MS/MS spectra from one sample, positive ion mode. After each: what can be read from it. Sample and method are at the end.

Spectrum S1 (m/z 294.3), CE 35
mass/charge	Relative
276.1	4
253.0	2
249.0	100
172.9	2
Ion formula probably C15H36NO4+. The call may need more than this one scan. Elutes at 480 s.

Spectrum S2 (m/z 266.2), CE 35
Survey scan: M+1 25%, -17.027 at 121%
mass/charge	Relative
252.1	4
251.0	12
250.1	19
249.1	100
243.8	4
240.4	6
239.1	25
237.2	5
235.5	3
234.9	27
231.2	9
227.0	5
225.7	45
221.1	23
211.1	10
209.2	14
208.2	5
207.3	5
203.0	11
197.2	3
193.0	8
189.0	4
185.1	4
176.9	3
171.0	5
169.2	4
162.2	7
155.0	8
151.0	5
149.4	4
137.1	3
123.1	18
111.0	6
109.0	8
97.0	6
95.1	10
Ion formula probably C13H32NO4+. The call may need more than this one scan. Elutes at 406 s.

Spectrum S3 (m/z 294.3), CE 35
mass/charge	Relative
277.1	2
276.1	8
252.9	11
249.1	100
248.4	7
Ion formula probably C15H36NO4+. The call may need more than this one scan. Elutes at 333 s.

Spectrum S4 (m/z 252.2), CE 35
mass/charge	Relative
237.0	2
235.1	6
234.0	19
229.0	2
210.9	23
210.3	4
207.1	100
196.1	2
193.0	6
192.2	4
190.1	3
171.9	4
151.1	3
Ion formula probably C12H30NO4+. The call may need more than this one scan. Elutes at 426 s.

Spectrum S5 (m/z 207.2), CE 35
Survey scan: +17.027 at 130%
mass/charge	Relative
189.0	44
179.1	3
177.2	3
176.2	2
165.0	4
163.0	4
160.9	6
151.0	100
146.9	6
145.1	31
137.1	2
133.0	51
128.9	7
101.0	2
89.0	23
Ion formula probably C10H23O4+. The call may need more than this one scan. Elutes at 487 s.

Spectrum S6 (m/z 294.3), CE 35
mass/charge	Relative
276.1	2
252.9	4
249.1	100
Ion formula probably C15H36NO4+. The call may need more than this one scan. Elutes at 409 s.

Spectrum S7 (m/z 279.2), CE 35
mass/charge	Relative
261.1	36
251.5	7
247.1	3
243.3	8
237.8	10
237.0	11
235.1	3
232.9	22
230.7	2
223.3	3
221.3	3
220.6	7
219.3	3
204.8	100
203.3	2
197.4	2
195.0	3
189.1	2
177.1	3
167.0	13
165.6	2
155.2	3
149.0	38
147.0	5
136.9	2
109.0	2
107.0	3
Ion formula probably C16H23O4+. The call may need more than this one scan. Elutes at 332 s.

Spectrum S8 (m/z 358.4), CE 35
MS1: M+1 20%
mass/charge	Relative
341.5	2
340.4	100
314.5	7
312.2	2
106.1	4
Ion formula probably C22H48NO2+. The call may need more than this one scan. Elutes at 310 s.

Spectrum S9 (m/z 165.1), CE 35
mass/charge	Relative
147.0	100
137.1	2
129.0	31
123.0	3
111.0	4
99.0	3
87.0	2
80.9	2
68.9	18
Ion formula probably C6H13O5+. The call may need more than this one scan. Elutes at 474 s.

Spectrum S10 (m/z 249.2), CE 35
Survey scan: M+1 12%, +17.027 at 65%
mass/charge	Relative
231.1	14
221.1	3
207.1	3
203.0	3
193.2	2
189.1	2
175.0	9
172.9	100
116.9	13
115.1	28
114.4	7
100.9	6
Ion formula C13H29O4+; adduct and structure open. A better scan would help confirm this. Elutes at 382 s.

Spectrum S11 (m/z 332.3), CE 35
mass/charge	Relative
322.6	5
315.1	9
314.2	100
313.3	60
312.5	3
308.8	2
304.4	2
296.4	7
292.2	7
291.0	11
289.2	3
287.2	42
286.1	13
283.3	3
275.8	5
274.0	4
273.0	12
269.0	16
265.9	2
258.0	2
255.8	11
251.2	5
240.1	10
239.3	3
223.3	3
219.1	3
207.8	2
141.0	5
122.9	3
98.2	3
Ion formula probably C18H38NO4+. The call may need more than this one scan. Elutes at 436 s.

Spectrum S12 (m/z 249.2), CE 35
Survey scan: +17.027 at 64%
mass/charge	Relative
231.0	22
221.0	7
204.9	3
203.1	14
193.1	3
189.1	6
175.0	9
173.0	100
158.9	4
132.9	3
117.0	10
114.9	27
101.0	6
Ion formula probably C13H29O4+. The call may need more than this one scan. Elutes at 313 s.

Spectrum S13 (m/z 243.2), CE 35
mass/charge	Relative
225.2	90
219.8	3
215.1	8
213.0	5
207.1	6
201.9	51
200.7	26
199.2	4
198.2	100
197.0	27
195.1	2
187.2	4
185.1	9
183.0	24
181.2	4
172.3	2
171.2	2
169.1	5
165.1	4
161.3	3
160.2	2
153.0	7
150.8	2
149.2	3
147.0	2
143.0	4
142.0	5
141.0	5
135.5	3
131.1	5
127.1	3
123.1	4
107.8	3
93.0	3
Ion formula probably C14H31N2O+. The call may need more than this one scan. Elutes at 490 s.

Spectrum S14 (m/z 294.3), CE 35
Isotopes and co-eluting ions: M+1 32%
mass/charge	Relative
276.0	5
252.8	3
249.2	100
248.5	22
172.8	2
Ion formula probably C15H36NO4+. The call may need more than this one scan. Elutes at 517 s.

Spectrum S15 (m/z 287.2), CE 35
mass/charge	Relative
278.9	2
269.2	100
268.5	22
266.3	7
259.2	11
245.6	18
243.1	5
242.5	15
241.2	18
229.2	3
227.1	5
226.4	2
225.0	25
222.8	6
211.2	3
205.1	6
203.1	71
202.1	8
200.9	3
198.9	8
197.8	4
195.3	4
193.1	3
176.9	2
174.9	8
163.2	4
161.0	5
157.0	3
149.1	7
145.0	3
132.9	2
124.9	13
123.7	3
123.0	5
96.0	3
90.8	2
Ion formula probably C13H28KO4+. This ion alone may not settle the call. The spectrum may be mixed. Elutes at 632 s.

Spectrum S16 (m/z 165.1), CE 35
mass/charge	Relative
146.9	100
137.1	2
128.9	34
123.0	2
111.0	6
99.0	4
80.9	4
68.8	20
Ion formula probably C6H13O5+. The call may need more than this one scan. Elutes at 332 s.

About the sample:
Listed for the study as a whole: Petroselinum crispum, blank sample
Mass spectrometer: LTQ-FT (Thermo Fisher Scientific)
Sample metadata: treatment: greenhouse grown, 15N labeled; cultivar: Paramount; organism: Petroselinum crispum; tissue: shoot
Dataset: LC-MS analysis of parsley
